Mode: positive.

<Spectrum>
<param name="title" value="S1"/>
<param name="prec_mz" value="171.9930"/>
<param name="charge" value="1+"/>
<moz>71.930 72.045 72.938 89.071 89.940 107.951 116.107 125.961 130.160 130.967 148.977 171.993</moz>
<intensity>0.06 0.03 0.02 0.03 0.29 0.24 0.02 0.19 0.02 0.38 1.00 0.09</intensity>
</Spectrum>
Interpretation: Reads as inorganic or metal-containing ion. Eluted at 7.5 min.

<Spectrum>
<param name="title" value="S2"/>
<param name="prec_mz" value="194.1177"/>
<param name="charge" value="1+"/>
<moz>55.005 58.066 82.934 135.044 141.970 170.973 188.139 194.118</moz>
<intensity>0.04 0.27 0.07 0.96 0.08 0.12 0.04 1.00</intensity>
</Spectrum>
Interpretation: Tentatively (4-carboxyphenyl)methyl-trimethylazanium, C[N+](C)(C)Cc1ccc(C(=O)O)cc1 (C11H16NO2, [M]+). Eluted at 7.1 min.
Possible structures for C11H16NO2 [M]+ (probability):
  (4-carboxyphenyl)methyl-trimethylazanium, C[N+](C)(C)Cc1ccc(C(=O)O)cc1: 0.56
  (3-carboxyphenyl)methyl-trimethylazanium, C[N+](C)(C)Cc1cccc(C(=O)O)c1: 0.06
  something else: 0.38
Peak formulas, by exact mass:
  194.118 C11H16NO2+ (precursor)
  135.044 C8H7O2+ (C3H9N lost)
  58.066 C3H8N+ (C8H8O2 lost)

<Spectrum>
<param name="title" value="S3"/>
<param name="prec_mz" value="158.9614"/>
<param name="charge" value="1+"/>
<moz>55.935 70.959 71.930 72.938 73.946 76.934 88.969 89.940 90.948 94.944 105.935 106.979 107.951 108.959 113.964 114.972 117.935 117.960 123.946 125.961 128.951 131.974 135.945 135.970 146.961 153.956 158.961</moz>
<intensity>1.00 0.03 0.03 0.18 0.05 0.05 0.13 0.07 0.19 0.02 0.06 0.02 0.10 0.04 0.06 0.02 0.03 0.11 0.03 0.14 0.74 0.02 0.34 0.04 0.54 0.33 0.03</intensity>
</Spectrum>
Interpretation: Reads as inorganic or metal-containing ion. Eluted at 7.1 min.

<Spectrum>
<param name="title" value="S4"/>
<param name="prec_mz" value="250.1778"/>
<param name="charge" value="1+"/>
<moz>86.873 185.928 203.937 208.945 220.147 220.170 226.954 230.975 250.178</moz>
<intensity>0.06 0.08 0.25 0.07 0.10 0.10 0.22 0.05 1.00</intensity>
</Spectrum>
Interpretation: Composition C13H25NNaO2+; not identified further. Another ion of the same compound would help confirm this. Eluted at 7.4 min.

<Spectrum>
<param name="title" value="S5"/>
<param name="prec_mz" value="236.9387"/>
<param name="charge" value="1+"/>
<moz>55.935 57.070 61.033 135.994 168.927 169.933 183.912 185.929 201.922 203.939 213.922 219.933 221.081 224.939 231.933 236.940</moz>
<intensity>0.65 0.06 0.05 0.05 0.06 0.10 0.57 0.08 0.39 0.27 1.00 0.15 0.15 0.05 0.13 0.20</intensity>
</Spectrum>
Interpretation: Reads as inorganic or metal-containing ion. Eluted at 7.1 min.

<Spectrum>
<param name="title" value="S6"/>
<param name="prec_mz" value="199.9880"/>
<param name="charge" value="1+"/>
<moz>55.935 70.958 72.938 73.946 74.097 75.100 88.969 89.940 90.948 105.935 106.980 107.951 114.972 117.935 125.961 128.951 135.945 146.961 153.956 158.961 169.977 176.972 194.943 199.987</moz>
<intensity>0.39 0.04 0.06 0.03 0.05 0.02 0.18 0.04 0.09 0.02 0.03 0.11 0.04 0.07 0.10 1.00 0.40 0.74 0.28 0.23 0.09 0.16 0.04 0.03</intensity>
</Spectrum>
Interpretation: Reads as inorganic or metal-containing ion. Eluted at 6.9 min.

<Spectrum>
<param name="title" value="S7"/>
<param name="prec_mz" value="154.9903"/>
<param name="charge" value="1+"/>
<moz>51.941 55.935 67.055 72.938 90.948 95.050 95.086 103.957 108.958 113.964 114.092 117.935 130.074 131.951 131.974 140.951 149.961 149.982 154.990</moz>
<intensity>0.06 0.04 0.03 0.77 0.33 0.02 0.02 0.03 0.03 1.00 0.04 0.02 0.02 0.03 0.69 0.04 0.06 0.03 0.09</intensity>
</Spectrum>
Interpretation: Reads as inorganic or metal-containing ion. Eluted at 7.1 min.

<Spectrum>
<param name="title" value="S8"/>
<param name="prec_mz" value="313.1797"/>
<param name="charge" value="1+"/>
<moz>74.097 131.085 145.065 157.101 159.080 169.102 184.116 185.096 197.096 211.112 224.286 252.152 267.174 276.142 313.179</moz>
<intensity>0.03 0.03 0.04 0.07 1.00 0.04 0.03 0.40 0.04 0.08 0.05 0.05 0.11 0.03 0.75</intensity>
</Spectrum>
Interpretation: C20H25O3+; most likely C20H24O3 as [M+H]+. No structure assigned. Likely class: Prenol lipids. Eluted at 7.4 min.
Possible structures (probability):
  C=C(C)c1ccc2c(c1)C(=O)CC1C(C)(C(=O)O)CCCC21C as [M+H]+ (in silico): 0.09
  15-Hydroxy-7-oxodehydroabietic acid, CC(C)(O)c1ccc2c(c1)C(=O)CC1C(C)(C(=O)O)CCCC21C as [M+H-H2O]+: 0.08
  something else: 0.83
Peak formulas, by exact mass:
  313.179 C20H25O3+ (precursor)
  211.112 C15H15O+ (C5H10O2 lost)
  185.096 C13H13O+ (C7H12O2 lost)
  169.102 C13H13+ (C7H12O3 lost)
  159.080 C11H11O+ (C9H14O2 lost)
  157.101 C12H13+ (C8H12O3 lost)
  145.065 C10H9O+ (C10H16O2 lost)

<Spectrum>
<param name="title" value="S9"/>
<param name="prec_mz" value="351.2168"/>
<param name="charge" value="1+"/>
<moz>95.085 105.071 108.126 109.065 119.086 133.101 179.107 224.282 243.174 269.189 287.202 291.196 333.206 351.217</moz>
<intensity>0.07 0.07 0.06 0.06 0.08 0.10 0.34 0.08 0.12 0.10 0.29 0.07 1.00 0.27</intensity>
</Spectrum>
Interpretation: C20H31O5+; most likely C20H30O5 as [M+H]+. No structure assigned. Eluted at 6.7 min.

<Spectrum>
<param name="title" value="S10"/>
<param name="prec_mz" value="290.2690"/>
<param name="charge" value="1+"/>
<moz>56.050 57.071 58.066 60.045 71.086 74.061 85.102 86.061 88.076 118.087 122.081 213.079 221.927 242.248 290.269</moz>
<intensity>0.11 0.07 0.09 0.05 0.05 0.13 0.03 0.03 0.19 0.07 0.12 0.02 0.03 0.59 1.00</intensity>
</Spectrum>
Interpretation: C16H36NO3+; most likely C16H35NO3 as [M+H]+. No structure assigned. Eluted at 7.1 min.
Possible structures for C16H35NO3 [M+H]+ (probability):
  N,N-bis(2-hydroxyethyl)dodecan-1-amine oxide, CCCCCCCCCCCC[N+]([O-])(CCO)CCO: 0.49
  something else: 0.51
Peak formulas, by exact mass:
  290.269 C16H36NO3+ (precursor)
  242.248 C15H32NO+ (CH4O2 lost)
  122.081 C4H12NO3+ (C12H24 lost)
  118.087 C5H12NO2+ (C11H24O lost)
  88.076 C4H10NO+
  86.061 C4H8NO+
  85.102 C6H13+
  74.061 C3H8NO+
  71.086 C5H11+
  60.045 C2H6NO+
  58.066 C3H8N+
  57.071 C4H9+
  56.050 C3H6N+

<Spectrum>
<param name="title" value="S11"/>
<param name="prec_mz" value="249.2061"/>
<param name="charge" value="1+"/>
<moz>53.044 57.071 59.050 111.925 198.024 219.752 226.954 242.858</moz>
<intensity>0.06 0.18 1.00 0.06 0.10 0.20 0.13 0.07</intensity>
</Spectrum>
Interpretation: C13H29O4+; most likely C13H28O4 as [M+H]+. No structure assigned. This scan alone may not settle the call. Eluted at 7.2 min.
Peak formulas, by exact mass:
  59.050 C3H7O+ (C10H22O3 lost)
  57.071 C4H9+ (C9H20O4 lost)

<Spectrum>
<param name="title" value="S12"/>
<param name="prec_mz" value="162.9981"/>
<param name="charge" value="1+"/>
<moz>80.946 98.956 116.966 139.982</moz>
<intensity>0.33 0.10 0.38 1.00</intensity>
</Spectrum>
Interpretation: Reads as inorganic or metal-containing ion. Eluted at 7.4 min.

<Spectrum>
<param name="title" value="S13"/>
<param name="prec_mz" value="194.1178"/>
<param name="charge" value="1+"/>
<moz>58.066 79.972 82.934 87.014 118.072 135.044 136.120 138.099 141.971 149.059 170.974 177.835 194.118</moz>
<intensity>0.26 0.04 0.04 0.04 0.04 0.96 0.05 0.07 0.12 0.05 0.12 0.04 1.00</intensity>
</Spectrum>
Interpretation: C11H16NO2+; most likely C11H15NO2 as [M+H]+. No structure assigned. This scan alone may not settle the call. Eluted at 6.6 min.
Possible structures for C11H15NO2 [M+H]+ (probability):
  Butyl 4-aminobenzoate, CCCCOC(=O)c1ccc(N)cc1: 0.11
  something else: 0.89
Peak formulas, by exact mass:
  194.118 C11H16NO2+ (precursor)
  149.059 C9H9O2+ (C2H7N lost)
  135.044 C8H7O2+ (C3H9N lost)
  58.066 C3H8N+ (C8H8O2 lost)

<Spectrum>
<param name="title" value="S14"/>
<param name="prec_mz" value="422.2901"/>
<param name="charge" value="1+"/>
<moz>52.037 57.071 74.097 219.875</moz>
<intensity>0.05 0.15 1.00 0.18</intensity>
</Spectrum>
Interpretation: Ion formula probably C24H40NO5+. This scan alone may not settle the call. Eluted at 7.5 min.
Peak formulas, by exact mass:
  74.097 C4H12N+
  57.071 C4H9+

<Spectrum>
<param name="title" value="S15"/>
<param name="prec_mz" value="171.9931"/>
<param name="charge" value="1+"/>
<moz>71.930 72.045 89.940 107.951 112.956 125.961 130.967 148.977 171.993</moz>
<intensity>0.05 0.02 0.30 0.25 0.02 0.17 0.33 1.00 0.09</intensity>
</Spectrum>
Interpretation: Reads as inorganic or metal-containing ion. Eluted at 6.7 min.

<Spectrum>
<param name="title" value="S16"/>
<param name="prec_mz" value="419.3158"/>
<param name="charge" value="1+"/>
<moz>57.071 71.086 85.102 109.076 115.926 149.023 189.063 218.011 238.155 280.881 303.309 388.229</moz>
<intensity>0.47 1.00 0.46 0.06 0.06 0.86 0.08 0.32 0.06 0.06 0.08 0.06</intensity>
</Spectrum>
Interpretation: C26H43O4+; most likely C26H42O4 as [M+H]+. No structure assigned. Likely class: Benzene and substituted derivatives. Eluted at 7.3 min.
Possible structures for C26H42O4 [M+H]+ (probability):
  Diisononyl phthalate, CC(C)CCCCCCOC(=O)c1ccccc1C(=O)OCCCCCCC(C)C: 0.30
  Bis(3,5,5-trimethylhexyl) phthalate, CC(CCOC(=O)c1ccccc1C(=O)OCCC(C)CC(C)(C)C)CC(C)(C)C: 0.05
  bis(2,4-dimethylheptyl) benzene-1,2-dicarboxylate, CCCC(C)CC(C)COC(=O)c1ccccc1C(=O)OCC(C)CC(C)CCC: 0.03
  something else: 0.62
Peak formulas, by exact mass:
  149.023 C8H5O3+
  85.102 C6H13+
  71.086 C5H11+
  57.071 C4H9+

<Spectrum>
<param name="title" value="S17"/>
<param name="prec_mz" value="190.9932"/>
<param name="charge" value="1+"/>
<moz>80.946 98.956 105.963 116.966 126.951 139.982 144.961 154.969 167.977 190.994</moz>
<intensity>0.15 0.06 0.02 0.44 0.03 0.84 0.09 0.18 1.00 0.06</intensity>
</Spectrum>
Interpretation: Reads as inorganic or metal-containing ion. Eluted at 7.0 min.

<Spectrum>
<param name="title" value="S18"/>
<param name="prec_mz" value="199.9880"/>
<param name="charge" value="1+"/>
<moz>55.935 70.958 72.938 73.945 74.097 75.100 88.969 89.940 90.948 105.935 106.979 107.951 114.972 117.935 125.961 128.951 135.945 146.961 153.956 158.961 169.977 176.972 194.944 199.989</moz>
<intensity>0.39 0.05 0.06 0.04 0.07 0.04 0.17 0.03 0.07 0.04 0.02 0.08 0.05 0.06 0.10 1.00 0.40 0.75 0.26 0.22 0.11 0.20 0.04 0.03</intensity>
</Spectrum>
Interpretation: Reads as inorganic or metal-containing ion. Eluted at 7.5 min.

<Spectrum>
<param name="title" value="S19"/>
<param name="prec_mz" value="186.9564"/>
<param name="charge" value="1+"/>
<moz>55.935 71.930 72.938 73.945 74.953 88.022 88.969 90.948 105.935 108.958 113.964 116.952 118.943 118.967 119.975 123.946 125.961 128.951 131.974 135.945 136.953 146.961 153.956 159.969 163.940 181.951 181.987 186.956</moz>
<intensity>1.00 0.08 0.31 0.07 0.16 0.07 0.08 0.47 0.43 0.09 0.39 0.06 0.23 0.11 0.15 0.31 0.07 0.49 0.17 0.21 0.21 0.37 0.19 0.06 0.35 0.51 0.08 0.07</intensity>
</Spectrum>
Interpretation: Reads as inorganic or metal-containing ion. Eluted at 7.1 min.

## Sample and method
Mass spectrometer: Q Exactive HF
Study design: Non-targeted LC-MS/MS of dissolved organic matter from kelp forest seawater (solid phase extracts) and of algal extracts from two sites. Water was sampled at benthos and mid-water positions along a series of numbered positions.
Run type: blank
Title: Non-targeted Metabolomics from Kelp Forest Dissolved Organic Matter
